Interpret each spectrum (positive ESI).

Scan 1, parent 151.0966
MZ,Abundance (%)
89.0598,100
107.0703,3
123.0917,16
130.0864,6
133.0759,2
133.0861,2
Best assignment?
Likely formula C6H14O4 ([M+H]+, ion C6H15O4+). This scan alone may not settle the call. RT 87 s.
Fragment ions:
  89.0598: C4H9O2+ loss of C2H6O2
Possible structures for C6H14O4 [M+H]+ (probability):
  Triethylene glycol, OCCOCCOCCO: 26%
  none of these: 74%

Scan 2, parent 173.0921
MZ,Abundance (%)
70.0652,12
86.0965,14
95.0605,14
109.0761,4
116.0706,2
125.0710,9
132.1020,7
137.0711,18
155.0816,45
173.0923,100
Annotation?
[M+H]+ of C7H12N2O3; best candidate, uncertain: 4-(1H-imidazol-5-yl)butane-1,2,3-triol, OCC(O)C(O)Cc1cnc[nH]1. RT 157 s.
Fragment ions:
  173.0923: precursor
  155.0816: C7H11N2O2+ loss of H2O
  137.0711: C7H9N2O+ loss of 2 H2O
  125.0710: C6H9N2O+ loss of CH4O2
  116.0706: C5H10NO2+ loss of C2H3NO
  109.0761: C6H9N2+ loss of CH2O2 + H2O
  95.0605: C5H7N2+ loss of C2H6O3
  86.0965: C5H12N+ loss of C2HNO3
  70.0652: C4H8N+
Possible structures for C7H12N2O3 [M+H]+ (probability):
  4-(1H-imidazol-5-yl)butane-1,2,3-triol, OCC(O)C(O)Cc1cnc[nH]1: 57%
  none of these: 43%

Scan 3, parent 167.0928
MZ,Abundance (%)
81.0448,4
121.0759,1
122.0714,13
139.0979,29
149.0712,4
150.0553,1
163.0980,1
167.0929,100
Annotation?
[M+H]+ of C7H10N4O; best candidate, uncertain: 4-amino-5-formamidomethyl-2-methylpyrimidine, Cc1ncc(CNC=O)c(N)n1. RT 89 s.
Fragment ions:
  167.0929: precursor
  139.0979: C6H11N4+ loss of CO
  122.0714: C6H8N3+ loss of CH3NO
  81.0448: C4H5N2+ loss of C3H6N2O
Possible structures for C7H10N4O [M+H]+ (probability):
  4-amino-5-formamidomethyl-2-methylpyrimidine, Cc1ncc(CNC=O)c(N)n1: 64%
  none of these: 36%

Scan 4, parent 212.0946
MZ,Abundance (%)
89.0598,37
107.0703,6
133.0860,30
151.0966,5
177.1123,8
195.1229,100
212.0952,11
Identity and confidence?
The ion is C7H18NO4S+. Some main peaks are unassigned, so the spectrum may be mixed. RT 73 s.

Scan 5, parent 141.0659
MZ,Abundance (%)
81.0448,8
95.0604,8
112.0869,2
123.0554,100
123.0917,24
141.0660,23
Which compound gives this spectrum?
[M+H]+ of C6H8N2O2; best candidate, uncertain: imidazole propionate, O=C(O)CCc1c[nH]cn1. RT 120 s.
Fragment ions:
  141.0660: precursor
  123.0554: C6H7N2O+ loss of H2O
  95.0604: C5H7N2+ loss of CH2O2
  81.0448: C4H5N2+ loss of C2H4O2
Possible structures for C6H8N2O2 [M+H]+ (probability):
  imidazole propionate, O=C(O)CCc1c[nH]cn1: 51%
  2-(1,2-dihydropyrazin-2-yl)acetic acid, O=C(O)CC1C=NC=CN1: 5%
  none of these: 44%

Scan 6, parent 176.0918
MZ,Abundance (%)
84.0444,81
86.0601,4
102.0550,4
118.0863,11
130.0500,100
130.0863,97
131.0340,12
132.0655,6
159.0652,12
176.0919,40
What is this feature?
Likely Poly(gamma-ethyl L-glutamate), CCOC(=O)CCC(N)C(=O)O (C7H13NO4, [M+H]+). Class: Carboxylic acids and derivatives. RT 113 s.
Fragment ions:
  176.0919: precursor
  159.0652: C7H11O4+ loss of NH3
  132.0655: C5H10NO3+ loss of C2H4O
  131.0340: C5H7O4+ loss of C2H7N
  130.0863: C6H12NO2+ loss of CH2O2
  130.0500: C5H8NO3+ loss of C2H6O
  118.0863: C5H12NO2+ loss of C2H2O2
  102.0550: C4H8NO2+ (*CCC(N)C(=O)O)
  86.0601: C4H8NO+ loss of C3H6O3
  84.0444: C4H6NO+ loss of C3H8O3
Possible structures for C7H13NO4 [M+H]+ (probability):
  Poly(gamma-ethyl L-glutamate), CCOC(=O)CCC(N)C(=O)O: 76%
  none of these: 24%

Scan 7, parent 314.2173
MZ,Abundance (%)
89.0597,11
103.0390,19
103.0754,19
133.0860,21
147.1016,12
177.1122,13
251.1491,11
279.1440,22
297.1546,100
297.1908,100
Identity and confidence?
Tentative composition C13H32NO7+. RT 63 s.
Fragment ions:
  297.1908: C13H29O7+ loss of NH3
  251.1491: C11H23O6+ loss of C2H9NO
  147.1016: C7H15O3+
  133.0860: C6H13O3+
  103.0754: C5H11O2+
  103.0390: C4H7O3+
  89.0597: C4H9O2+
Possible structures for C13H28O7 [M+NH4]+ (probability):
  hexaethylene glycol monomethyl ether, COCCOCCOCCOCCOCCOCCO: 40%
  none of these: 60%

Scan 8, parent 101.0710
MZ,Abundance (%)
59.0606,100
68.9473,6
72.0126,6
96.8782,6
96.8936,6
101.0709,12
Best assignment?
Likely formula C4H8N2O ([M+H]+, ion C4H9N2O+). RT 110 s.
Fragment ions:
  101.0709: precursor
  59.0606: C2H7N2+ loss of C2H2O

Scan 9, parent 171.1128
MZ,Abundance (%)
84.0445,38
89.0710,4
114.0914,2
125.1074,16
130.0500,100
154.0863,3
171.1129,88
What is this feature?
The ion is C8H15N2O2+. RT 112 s.

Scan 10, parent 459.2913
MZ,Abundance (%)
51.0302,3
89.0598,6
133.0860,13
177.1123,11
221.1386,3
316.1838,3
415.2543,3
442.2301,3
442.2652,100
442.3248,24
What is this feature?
[M+NH4]+ of C19H39NO10; best candidate, uncertain: NCCOCCOCCOCCOCCOCCOCCOCCOCCC(=O)O. RT 64 s.
Fragment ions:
  442.2652: C19H40NO10+ loss of NH3
  177.1123: C8H17O4+
  133.0860: C6H13O3+
  89.0598: C4H9O2+
Possible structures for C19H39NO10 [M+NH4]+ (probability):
  NCCOCCOCCOCCOCCOCCOCCOCCOCCC(=O)O: 57%
  none of these: 43%

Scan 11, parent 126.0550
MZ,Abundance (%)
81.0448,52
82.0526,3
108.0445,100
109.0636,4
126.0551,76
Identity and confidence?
Likely formula C6H7NO2 ([M+H]+, ion C6H8NO2+). This scan alone may not settle the call. RT 98 s.
Fragment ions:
  126.0551: precursor
  108.0445: C6H6NO+ loss of H2O
Possible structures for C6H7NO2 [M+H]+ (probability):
  3-Hydroxypyridine-2-methanol, OCc1ncccc1O: 7%
  6-(hydroxymethyl)pyridin-3-ol, OCc1ccc(O)cn1: 5%
  none of these: 88%

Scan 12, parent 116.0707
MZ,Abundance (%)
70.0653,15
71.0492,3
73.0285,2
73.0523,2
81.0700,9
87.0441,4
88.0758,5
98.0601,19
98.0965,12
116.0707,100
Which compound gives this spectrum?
Likely formula C5H9NO2 ([M+H]+, ion C5H10NO2+). RT 99 s.
Fragment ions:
  116.0707: precursor
  98.0601: C5H8NO+ loss of H2O
  88.0758: C4H10NO+ loss of CO
  87.0441: C4H7O2+ loss of CH3N
  73.0285: C3H5O2+ loss of C2H5N
  71.0492: C4H7O+ loss of CH3NO
  70.0653: C4H8N+ loss of CH2O2

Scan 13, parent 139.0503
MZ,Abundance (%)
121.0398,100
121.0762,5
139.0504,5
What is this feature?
[M+H]+ of C6H6N2O2; probably Urocanic acid, O=C(O)C=Cc1cnc[nH]1 or a near isomer. Class: Azoles. RT 76 s.
Fragment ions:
  139.0504: precursor
  121.0398: C6H5N2O+ loss of H2O
Possible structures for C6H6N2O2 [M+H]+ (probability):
  Urocanic acid, O=C(O)C=Cc1cnc[nH]1: 39%
  none of these: 61%

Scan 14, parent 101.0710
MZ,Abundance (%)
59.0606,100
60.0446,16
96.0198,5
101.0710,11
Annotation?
Likely formula C4H8N2O ([M+H]+, ion C4H9N2O+). RT 139 s.
Fragment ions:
  101.0710: precursor
  60.0446: C2H6NO+ loss of C2H3N
  59.0606: C2H7N2+ loss of C2H2O

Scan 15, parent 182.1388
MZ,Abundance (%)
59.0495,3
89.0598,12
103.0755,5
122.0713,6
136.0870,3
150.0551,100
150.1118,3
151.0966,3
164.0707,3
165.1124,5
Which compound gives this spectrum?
Tentative composition C7H20NO4+. This spectrum alone may not be enough to confirm it. Some main peaks are unassigned, so the spectrum may be mixed. RT 75 s.

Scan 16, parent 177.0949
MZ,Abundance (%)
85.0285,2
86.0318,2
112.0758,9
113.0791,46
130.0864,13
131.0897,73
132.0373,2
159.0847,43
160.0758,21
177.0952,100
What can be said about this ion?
The ion is C7H14NO4+. The selected precursor is its M+1 isotope peak. RT 134 s.

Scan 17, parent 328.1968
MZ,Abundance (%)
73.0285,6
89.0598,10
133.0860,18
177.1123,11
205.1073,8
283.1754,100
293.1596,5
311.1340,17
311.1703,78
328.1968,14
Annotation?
[M+NH4]+ of C13H26O8; best candidate, uncertain: O=COCCOCCOCCOCCOCCOCCO. RT 60 s.
Fragment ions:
  328.1968: precursor
  311.1703: C13H27O8+ loss of NH3
  293.1596: C13H25O7+ loss of H2O + NH3
  283.1754: C12H27O7+ loss of CH3NO
  177.1123: C8H17O4+
  133.0860: C6H13O3+
  89.0598: C4H9O2+
  73.0285: C3H5O2+
Possible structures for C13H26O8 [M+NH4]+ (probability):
  O=COCCOCCOCCOCCOCCOCCO: 68%
  none of these: 32%

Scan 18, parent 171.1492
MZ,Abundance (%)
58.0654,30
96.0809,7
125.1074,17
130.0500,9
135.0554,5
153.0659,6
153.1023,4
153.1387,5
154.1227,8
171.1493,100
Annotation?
Likely formula C9H18N2O ([M+H]+, ion C9H19N2O+). RT 147 s.
Fragment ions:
  171.1493: precursor
  154.1227: C9H16NO+ loss of NH3
  153.1387: C9H17N2+ loss of H2O
  125.1074: C7H13N2+ loss of C2H6O
  96.0809: C6H10N+ loss of C3H9NO
  58.0654: C3H8N+

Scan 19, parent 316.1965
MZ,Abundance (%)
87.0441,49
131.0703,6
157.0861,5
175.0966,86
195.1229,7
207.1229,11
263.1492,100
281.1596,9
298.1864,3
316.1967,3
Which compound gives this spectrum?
Low-mass fragments fit 87.0441 C4H7O2+. No formula scored well. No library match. RT 71 s.

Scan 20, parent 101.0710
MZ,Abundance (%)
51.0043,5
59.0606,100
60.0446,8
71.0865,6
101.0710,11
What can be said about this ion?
Likely formula C4H8N2O ([M+H]+, ion C4H9N2O+). RT 81 s.
Fragment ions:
  101.0710: precursor
  60.0446: C2H6NO+ loss of C2H3N
  59.0606: C2H7N2+ loss of C2H2O

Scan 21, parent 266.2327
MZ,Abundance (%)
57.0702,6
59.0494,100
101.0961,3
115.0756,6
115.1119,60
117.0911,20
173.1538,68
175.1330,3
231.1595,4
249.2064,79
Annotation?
[M+NH4]+ of C13H28O4; a weak lead is Tri(propylene glycol) butyl ether, CCCCOCC(C)OCC(C)OCC(C)O or something close to it. Class: Organooxygen compounds. RT 59 s.
Fragment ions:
  249.2064: C13H29O4+ loss of NH3
  173.1538: C10H21O2+ loss of C3H11NO2
  117.0911: C6H13O2+
  115.1119: C7H15O+
  115.0756: C6H11O2+
  59.0494: C3H7O+
  57.0702: C4H9+
Possible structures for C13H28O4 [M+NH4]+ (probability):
  Tri(propylene glycol) butyl ether, CCCCOCC(C)OCC(C)OCC(C)O: 36%
  3-[3-(3-butoxypropoxy)propoxy]propan-1-ol, CCCCOCCCOCCCOCCCO: 14%
  none of these: 50%

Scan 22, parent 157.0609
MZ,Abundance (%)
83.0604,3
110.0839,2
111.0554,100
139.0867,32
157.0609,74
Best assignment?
Likely O=C(O)C(O)Cc1c[nH]cn1 (C6H8N2O3, [M+H]+). RT 134 s.
Fragment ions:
  157.0609: precursor
  111.0554: C5H7N2O+ loss of CH2O2
Possible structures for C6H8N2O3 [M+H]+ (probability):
  O=C(O)C(O)Cc1c[nH]cn1: 75%
  none of these: 25%

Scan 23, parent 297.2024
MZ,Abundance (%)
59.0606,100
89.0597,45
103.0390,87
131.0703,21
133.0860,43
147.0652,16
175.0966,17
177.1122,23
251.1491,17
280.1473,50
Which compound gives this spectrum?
Tentative composition C12H29N2O6+. This ion alone may not settle the call. RT 70 s.
Fragment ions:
  251.1491: C11H23O6+ loss of CH6N2
  177.1122: C8H17O4+
  147.0652: C6H11O4+
  133.0860: C6H13O3+
  131.0703: C6H11O3+
  103.0390: C4H7O3+
  89.0597: C4H9O2+
  59.0606: C2H7N2+

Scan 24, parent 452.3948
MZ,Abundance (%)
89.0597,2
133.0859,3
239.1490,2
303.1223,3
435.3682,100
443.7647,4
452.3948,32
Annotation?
[M+NH4]+ of C24H50O6; a weak lead is CCCCCCCCCCCCCCOCCOCCOCCOCCOCCO or something close to it. Class: Organooxygen compounds. RT 57 s.
Fragment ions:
  452.3948: precursor
  435.3682: C24H51O6+ loss of NH3
Possible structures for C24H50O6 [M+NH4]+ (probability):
  CCCCCCCCCCCCCCOCCOCCOCCOCCOCCO: 62%
  none of these: 38%

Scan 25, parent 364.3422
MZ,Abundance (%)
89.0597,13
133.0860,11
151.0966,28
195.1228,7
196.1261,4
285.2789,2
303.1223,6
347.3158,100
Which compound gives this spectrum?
[M+NH4]+ of C20H42O4; a weak lead is 2-[2-(2-tetradecoxyethoxy)ethoxy]ethanol, CCCCCCCCCCCCCCOCCOCCOCCO or something close to it. Class: Organooxygen compounds. RT 56 s.
Fragment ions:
  347.3158: C20H43O4+ loss of NH3
  151.0966: C6H15O4+
Possible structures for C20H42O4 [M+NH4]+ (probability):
  2-[2-(2-tetradecoxyethoxy)ethoxy]ethanol, CCCCCCCCCCCCCCOCCOCCOCCO: 69%
  none of these: 31%

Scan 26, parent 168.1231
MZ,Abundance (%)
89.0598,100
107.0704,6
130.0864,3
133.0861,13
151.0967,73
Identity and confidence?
Likely Triethylene glycol, OCCOCCOCCO (C6H14O4, [M+NH4]+). RT 82 s.
Fragment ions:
  151.0967: C6H15O4+ loss of NH3
  133.0861: C6H13O3+ loss of H2O + NH3
  107.0704: C4H11O3+ (*OCCOCCO)
  89.0598: C4H9O2+ (*CCOCCO)
Possible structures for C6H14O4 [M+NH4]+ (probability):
  Triethylene glycol, OCCOCCOCCO: 81%
  none of these: 19%

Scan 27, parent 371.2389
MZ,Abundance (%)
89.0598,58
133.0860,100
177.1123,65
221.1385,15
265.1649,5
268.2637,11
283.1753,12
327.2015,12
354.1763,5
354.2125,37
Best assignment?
Tentative composition C18H36NaO6+. RT 65 s.
Fragment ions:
  265.1649: C12H25O6+
  221.1385: C10H21O5+
  177.1123: C8H17O4+
  133.0860: C6H13O3+
  89.0598: C4H9O2+
Possible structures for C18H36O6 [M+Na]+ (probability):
  Lauryl glucoside, CCCCCCCCCCCCOC1OC(CO)C(O)C(O)C1O: 16%
  none of these: 84%

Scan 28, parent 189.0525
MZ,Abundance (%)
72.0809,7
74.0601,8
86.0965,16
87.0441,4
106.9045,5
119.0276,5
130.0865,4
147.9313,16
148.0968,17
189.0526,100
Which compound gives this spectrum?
Low-mass fragments fit 87.0441 C4H7O2+, 74.0601 C3H8NO+, 72.0809 C4H10N+. No formula scored well. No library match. RT 74 s.

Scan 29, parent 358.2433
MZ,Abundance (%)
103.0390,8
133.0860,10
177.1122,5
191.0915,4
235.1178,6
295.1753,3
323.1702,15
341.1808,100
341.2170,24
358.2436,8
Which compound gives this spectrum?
Precursor loses NH3 to 341.2170. Low-mass fragments fit 133.0860 C6H13O3+, 103.0390 C4H7O3+. No formula scored well. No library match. RT 63 s.

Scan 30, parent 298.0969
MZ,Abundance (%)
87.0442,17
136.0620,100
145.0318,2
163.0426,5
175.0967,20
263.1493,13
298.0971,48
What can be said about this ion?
Likely 5'-methylthioadenosine, CSCC1OC(n2cnc3c(N)ncnc32)C(O)C1O (C11H15N5O3S, [M+H]+). RT 78 s.
Fragment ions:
  298.0971: precursor
  163.0426: C6H11O3S+ (*C1OC(CSC)C(O)C1O)
  136.0620: C5H6N5+ protonated adenine
  87.0442: C4H7O2+
Possible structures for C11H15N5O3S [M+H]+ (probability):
  5'-methylthioadenosine, CSCC1OC(n2cnc3c(N)ncnc32)C(O)C1O: 74%
  none of these: 26%

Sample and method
Source: Komagataella phaffii
MS platform: Q Exactive HF
Study design: Untargeted LC-MS/MS metabolomics of the yeast Komagataella phaffii using HILIC separation in positive mode. Runs differ only in acquisition settings (mass range, collision energy); there is no biological comparison.
Method: ZIC-pHILIC positive DDA, NCE 10
Project: Komagataella phaffii metabolites Zic-pHILIC
Accession: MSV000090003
